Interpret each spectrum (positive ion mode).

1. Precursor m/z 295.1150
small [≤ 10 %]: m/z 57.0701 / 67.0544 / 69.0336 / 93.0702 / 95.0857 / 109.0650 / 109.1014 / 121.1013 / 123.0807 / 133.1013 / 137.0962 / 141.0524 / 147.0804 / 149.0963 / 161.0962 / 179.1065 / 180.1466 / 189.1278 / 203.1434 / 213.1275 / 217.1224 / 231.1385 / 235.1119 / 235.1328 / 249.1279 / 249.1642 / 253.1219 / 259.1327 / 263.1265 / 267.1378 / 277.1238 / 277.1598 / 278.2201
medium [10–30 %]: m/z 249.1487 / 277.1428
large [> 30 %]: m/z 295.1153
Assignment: Tentative composition C13H20NaO6+. Another ion of the same compound would help confirm this. RT 15.8 min.

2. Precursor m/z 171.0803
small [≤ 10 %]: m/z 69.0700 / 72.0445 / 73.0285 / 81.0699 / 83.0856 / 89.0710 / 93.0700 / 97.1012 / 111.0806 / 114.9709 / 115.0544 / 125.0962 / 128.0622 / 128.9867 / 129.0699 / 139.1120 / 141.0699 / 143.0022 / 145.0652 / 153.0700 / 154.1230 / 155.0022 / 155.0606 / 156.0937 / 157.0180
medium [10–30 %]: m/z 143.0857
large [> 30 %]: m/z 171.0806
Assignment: Composition C12H11O+; not identified further. RT 15.9 min.

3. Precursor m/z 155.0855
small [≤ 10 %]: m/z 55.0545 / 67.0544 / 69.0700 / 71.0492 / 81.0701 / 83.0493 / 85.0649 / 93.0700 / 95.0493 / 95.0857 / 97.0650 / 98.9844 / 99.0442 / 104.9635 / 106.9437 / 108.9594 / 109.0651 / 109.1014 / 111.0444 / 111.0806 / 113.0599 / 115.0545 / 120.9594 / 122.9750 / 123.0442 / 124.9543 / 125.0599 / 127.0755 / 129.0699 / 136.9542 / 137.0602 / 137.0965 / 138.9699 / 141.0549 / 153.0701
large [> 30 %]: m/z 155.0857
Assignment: Tentative composition C12H11+. May be an in-source fragment. RT 15.9 min.

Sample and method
Instrument: Q Exactive HF
Extract: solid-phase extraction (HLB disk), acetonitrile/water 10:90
Setting: river, Luxembourg monitoring
Method: LC-HRMS Q Exactive HF, positive mode
Material: river surface water
Title: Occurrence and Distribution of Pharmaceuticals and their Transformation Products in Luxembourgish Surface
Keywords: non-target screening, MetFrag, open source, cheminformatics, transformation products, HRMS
